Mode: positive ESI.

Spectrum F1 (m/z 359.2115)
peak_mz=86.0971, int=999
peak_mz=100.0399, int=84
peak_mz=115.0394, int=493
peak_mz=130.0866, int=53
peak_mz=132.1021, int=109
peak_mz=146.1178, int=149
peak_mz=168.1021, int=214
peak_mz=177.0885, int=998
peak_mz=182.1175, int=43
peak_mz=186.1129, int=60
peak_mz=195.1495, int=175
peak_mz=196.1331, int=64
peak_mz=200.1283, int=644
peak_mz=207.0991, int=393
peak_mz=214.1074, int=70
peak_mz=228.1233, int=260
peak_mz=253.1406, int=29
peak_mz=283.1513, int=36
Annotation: Fragments with one fitting formula: 146.1178 C7H16NO2+, 115.0394 C5H7O3+, 86.0971 C5H12N+. Possible markers: 86.0971 (leucine or isoleucine immonium). Observed at 5.0 min.

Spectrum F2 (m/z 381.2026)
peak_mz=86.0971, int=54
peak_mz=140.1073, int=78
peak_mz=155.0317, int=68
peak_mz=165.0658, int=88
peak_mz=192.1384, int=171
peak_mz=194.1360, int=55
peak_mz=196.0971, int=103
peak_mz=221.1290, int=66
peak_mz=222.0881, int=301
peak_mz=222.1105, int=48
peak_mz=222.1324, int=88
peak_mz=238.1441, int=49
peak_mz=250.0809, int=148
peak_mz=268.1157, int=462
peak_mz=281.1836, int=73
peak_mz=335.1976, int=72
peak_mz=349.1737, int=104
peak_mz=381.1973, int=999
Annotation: Losses from the precursor: CH2O2 to 335.1976. Fragments with one fitting formula: 140.1073 C8H14NO+, 86.0971 C5H12N+. Observed at 5.0 min.

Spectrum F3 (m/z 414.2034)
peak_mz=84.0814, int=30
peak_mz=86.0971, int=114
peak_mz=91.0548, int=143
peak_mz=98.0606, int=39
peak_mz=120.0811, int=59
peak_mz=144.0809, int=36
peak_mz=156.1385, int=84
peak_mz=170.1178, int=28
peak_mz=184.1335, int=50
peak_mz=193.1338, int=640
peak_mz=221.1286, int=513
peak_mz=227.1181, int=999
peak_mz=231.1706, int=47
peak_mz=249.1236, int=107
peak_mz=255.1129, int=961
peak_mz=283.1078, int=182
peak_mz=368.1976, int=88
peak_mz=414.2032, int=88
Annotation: Ion C22H28N3O5+, likely [M+H]+ of C22H27N3O5; structure open. (p = 0.74). Observed at 5.1 min.

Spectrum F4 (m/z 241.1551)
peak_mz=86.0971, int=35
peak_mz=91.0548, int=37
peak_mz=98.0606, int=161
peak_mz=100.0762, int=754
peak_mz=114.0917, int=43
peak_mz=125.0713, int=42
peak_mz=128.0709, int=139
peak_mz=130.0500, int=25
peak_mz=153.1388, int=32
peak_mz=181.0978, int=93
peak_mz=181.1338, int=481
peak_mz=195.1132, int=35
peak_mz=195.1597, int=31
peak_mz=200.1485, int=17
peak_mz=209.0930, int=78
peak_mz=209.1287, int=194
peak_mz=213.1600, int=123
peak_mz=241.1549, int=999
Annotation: Losses from the precursor: CO to 213.1600, CH4O to 209.1287, C2H4O2 to 181.1338. Ion C12H21N2O3+, likely [M+H]+ of C12H20N2O3; structure open. (p = 0.86). Observed at 5.1 min.
Candidates for C12H20N2O3 [M+H]+, with the chance of each: Gallaecimonamide B, COC12CCCN1C(=O)C(CC(C)C)NC2=O: 0.21; Methylcordysinin A, COC1CCC2C(=O)NC(CC(C)C)C(=O)N12: 0.13; other: 0.66

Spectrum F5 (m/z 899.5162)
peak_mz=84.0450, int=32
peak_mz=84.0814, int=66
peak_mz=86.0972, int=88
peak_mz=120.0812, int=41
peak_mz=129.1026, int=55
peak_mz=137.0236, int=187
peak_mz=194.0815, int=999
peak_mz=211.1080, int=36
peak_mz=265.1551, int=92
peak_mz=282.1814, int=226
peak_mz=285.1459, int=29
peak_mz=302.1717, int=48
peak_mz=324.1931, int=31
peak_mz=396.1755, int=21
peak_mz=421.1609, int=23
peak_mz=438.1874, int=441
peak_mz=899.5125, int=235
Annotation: Fragments with one fitting formula: 129.1026 C6H13N2O+, 86.0972 C5H12N+, 84.0814 C5H10N+. Observed at 5.1 min.

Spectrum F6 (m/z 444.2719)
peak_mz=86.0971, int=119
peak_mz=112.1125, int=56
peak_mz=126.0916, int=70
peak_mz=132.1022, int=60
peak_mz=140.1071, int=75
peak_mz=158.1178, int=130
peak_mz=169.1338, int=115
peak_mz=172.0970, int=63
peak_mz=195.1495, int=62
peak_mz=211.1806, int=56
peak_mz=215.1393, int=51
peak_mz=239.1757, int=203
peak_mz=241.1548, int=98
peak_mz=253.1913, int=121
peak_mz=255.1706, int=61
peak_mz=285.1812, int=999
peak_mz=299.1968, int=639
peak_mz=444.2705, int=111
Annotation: Ion C21H38N3O7+, likely [M+H]+ of C21H37N3O7; structure open. Likely class: Carboxylic acids and derivatives. (p = 0.87). Observed at 5.1 min.

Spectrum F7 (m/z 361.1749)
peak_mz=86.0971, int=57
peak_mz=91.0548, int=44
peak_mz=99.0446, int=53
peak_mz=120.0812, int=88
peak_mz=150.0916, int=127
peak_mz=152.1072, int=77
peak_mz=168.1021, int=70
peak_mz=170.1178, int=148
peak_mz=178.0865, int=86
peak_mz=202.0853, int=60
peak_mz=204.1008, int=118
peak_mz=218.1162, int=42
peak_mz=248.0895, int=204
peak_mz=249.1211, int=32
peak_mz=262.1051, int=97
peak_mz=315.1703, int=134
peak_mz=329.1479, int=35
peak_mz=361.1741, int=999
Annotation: Losses from the precursor: CH4O to 329.1479, CH2O2 to 315.1703. Tentative composition C19H25N2O5+. This scan alone may not settle the call. (p = 0.74). Observed at 5.1 min.

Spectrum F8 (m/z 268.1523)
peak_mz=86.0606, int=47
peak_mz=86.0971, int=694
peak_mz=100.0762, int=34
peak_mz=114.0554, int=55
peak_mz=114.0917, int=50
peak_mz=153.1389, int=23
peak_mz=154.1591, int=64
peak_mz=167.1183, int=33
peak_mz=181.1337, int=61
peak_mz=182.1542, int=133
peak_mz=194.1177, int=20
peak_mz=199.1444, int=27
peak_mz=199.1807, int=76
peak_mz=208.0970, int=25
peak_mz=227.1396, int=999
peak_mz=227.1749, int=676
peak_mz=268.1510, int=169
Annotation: Tentative composition C12H23NNaO4+. Another ion of the same compound would help confirm this. Some main peaks are unassigned, so the spectrum may be mixed. Observed at 5.2 min.

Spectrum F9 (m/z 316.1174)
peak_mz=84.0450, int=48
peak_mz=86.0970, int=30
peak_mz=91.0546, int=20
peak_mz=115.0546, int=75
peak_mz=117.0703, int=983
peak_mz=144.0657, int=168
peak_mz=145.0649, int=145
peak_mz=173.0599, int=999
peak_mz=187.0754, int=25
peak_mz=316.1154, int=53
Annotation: Tentative composition C17H18NO5+. This scan alone may not settle the call. (p = 0.74). Observed at 5.2 min.

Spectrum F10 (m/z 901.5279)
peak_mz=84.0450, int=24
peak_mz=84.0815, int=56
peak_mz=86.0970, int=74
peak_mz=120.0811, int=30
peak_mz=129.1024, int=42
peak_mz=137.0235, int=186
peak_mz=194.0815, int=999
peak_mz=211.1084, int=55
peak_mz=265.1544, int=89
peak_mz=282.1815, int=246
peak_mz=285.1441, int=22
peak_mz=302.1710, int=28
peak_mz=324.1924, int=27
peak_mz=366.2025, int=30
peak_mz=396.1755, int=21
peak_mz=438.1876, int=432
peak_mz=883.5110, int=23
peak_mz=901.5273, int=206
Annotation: Fragments with one fitting formula: 86.0970 C5H12N+, 84.0815 C5H10N+. Observed at 5.2 min.

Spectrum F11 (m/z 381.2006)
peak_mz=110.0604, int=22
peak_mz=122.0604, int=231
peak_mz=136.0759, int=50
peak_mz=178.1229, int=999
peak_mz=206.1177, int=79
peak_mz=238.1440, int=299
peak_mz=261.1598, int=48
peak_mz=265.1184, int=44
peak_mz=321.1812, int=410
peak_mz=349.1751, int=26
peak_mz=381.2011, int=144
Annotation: Tentative composition C17H30N2NaO6+. Another ion of the same compound would help confirm this. (p = 0.73). Observed at 5.3 min.

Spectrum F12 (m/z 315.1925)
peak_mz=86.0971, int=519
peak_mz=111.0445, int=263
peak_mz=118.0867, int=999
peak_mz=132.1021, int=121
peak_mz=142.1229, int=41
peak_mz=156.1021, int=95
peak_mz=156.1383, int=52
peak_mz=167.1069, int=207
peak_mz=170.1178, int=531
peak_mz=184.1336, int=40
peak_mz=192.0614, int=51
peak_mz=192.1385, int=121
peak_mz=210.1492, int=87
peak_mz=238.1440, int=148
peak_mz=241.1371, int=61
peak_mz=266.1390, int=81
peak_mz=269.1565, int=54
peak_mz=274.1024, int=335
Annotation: Ion C15H27N2O5+, likely [M+H]+ of C15H26N2O5; structure open. This scan alone may not settle the call. (p = 0.87). Observed at 5.3 min.

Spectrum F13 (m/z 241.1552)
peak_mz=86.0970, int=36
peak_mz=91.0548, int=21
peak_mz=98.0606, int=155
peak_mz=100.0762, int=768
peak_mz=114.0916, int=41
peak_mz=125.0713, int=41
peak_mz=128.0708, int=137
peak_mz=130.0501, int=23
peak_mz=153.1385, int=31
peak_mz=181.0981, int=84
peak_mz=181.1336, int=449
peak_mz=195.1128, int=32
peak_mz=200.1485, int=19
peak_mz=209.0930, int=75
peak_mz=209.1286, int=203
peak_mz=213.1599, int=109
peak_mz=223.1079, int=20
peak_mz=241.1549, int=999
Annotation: Losses from the precursor: CO to 213.1599, CH4O to 209.1286, C2H4O2 to 181.1336. Ion C12H21N2O3+, likely [M+H]+ of C12H20N2O3; structure open. (p = 0.86). Observed at 5.3 min.
Candidates for C12H20N2O3 [M+H]+, with the chance of each: Gallaecimonamide B, COC12CCCN1C(=O)C(CC(C)C)NC2=O: 0.21; Methylcordysinin A, COC1CCC2C(=O)NC(CC(C)C)C(=O)N12: 0.13; other: 0.66

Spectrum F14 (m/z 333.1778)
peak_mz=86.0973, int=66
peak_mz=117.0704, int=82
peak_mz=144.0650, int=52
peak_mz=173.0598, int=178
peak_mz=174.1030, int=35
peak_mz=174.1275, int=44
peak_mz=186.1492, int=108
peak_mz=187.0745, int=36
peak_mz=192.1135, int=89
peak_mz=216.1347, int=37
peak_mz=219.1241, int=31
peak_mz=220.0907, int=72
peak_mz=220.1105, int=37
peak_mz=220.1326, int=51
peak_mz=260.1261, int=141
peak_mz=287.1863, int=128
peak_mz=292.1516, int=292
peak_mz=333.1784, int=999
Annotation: Tentative composition C16H26N2NaO4+. Another ion of the same compound would help confirm this. (p = 0.84). Observed at 5.3 min.

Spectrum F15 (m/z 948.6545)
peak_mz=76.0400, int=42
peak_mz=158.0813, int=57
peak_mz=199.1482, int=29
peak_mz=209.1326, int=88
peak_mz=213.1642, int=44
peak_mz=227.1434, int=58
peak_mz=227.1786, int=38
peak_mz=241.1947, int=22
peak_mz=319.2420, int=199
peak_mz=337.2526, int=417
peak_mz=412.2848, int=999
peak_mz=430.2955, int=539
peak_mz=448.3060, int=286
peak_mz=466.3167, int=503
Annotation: Tentatively glycocholic acid, CC(CCC(=O)NCC(=O)O)C1CCC2C3C(O)CC4CC(O)CCC4(C)C3CC(O)C12C (C26H43NO6, [2M+NH4]+). Another ion of the same compound would help confirm this. (p = 0.67). Observed at 5.4 min.

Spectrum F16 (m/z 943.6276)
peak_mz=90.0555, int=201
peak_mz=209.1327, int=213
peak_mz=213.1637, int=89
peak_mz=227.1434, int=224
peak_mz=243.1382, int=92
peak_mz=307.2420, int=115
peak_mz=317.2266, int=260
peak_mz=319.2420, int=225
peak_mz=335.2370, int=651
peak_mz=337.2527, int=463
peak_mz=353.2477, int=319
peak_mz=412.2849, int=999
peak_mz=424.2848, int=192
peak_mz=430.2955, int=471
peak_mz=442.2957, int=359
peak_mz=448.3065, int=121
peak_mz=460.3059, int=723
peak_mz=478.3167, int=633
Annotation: Fragments with one fitting formula: 90.0555 C3H8NO2+. Observed at 5.4 min.

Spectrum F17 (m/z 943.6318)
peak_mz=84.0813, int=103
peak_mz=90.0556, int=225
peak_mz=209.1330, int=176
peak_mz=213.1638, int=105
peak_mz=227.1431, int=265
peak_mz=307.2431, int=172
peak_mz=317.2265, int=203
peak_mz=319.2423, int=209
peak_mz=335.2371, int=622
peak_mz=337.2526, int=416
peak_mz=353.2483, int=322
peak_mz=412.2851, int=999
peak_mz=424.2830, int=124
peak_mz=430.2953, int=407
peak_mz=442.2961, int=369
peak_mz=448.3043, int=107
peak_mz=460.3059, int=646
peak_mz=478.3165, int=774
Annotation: Fragments with one fitting formula: 90.0556 C3H8NO2+, 84.0813 C5H10N+. Observed at 5.4 min.

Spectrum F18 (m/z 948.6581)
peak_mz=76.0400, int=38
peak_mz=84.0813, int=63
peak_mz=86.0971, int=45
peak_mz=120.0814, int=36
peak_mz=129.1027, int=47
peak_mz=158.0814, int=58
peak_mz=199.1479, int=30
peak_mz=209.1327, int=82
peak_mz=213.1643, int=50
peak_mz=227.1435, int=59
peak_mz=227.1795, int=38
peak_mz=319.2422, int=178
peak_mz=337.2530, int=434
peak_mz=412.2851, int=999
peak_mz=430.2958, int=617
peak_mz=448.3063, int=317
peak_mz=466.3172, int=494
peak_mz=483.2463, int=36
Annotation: Tentatively glycocholic acid, CC(CCC(=O)NCC(=O)O)C1CCC2C3C(O)CC4CC(O)CCC4(C)C3CC(O)C12C (C26H43NO6, [2M+NH4]+). Another ion of the same compound would help confirm this. (p = 0.63). Observed at 5.4 min.

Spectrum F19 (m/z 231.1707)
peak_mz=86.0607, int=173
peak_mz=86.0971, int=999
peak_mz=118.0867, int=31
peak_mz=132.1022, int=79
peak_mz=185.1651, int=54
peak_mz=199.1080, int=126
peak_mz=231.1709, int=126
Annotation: [M+H]+ of C11H22N2O3; a weak lead is H-Ile-Val-OH, CCC(C)C(N)C(=O)NC(C(=O)O)C(C)C or something close to it. (p = 0.55). Observed at 5.4 min.
Candidates for C11H22N2O3 [M+H]+, with the chance of each: H-Ile-Val-OH, CCC(C)C(N)C(=O)NC(C(=O)O)C(C)C: 0.25; Leucylvaline, CC(C)CC(N)C(=O)NC(C(=O)O)C(C)C: 0.06; other: 0.69

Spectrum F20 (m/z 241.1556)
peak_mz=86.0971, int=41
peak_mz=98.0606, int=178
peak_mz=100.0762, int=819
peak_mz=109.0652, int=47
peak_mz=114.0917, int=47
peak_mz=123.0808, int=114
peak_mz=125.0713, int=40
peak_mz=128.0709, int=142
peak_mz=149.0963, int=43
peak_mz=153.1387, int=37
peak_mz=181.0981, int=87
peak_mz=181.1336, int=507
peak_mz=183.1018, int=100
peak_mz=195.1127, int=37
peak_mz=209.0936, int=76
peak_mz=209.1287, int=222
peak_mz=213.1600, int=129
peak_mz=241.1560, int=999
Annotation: Losses from the precursor: CO to 213.1600, CH4O to 209.1287, C2H4O2 to 181.1336. Ion C12H21N2O3+, likely [M+H]+ of C12H20N2O3; structure open. (p = 0.85). Observed at 5.4 min.
Candidates for C12H20N2O3 [M+H]+, with the chance of each: Gallaecimonamide B, COC12CCCN1C(=O)C(CC(C)C)NC2=O: 0.21; Methylcordysinin A, COC1CCC2C(=O)NC(CC(C)C)C(=O)N12: 0.13; other: 0.66

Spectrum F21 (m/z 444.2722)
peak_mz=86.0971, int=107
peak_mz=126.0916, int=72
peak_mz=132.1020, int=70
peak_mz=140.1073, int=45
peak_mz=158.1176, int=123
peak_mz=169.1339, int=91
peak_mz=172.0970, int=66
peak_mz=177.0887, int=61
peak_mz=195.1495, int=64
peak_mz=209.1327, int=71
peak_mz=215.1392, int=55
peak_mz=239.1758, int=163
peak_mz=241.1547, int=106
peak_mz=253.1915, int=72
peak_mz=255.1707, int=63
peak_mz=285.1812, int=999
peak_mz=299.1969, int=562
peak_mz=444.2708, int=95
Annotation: Ion C21H38N3O7+, likely [M+H]+ of C21H37N3O7; structure open. (p = 0.85). Observed at 5.5 min.

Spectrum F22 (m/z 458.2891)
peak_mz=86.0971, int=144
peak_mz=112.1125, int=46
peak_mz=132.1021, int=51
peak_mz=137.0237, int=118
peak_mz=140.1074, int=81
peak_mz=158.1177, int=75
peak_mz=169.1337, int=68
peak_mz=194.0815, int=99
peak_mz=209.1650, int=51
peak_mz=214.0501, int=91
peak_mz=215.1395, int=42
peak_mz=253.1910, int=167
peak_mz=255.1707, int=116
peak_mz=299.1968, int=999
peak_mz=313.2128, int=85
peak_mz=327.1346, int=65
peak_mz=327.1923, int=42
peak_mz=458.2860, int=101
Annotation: Ion C22H40N3O7+, likely [M+H]+ of C22H39N3O7; structure open. (p = 0.77). Observed at 5.5 min.

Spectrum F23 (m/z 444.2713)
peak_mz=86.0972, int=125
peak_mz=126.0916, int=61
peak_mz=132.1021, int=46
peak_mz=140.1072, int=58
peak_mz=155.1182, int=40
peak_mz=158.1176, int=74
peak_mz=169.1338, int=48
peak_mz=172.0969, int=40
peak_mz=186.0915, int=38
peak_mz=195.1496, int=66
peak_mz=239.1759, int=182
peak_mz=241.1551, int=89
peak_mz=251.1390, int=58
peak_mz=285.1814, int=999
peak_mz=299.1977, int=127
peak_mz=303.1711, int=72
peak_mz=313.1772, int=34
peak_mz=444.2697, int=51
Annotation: Ion C21H38N3O7+, likely [M+H]+ of C21H37N3O7; structure open. Likely class: Carboxylic acids and derivatives. (p = 0.85). Observed at 5.5 min.

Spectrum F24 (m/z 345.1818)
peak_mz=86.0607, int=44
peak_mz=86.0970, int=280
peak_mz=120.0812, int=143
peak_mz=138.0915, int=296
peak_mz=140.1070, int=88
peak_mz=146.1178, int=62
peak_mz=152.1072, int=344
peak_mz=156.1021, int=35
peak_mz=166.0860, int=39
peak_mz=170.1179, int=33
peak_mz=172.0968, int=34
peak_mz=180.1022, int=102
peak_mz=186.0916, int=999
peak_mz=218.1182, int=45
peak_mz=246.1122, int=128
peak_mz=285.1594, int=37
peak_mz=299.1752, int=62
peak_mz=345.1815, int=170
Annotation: Ion C19H25N2O4+, likely [M+H]+ of C19H24N2O4; structure open. (p = 0.80). Observed at 5.6 min.

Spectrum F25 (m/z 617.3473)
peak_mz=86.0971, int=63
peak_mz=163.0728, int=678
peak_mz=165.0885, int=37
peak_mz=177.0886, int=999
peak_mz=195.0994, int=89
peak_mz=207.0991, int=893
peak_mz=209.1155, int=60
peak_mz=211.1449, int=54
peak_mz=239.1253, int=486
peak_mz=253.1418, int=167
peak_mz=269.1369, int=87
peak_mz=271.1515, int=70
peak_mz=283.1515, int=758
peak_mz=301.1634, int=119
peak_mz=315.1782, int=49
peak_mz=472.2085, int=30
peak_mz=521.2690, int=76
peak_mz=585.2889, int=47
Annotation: Tentative composition C23H45N12O8+. (p = 0.60). Observed at 5.6 min.
Candidates for C23H44N12O8 [M+H]+, with the chance of each: COCN(COC)c1nc(NCNc2nc(N(COC)COC)nc(N(COC)COC)n2)nc(N(COC)COC)n1: 0.21; other: 0.79

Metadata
Source: Alteromonas
Acquired on: Q Exactive
Genotype: wild type
Extract: PPL SPE, acidified to pH 2
Medium: iron-supplemented medium
Data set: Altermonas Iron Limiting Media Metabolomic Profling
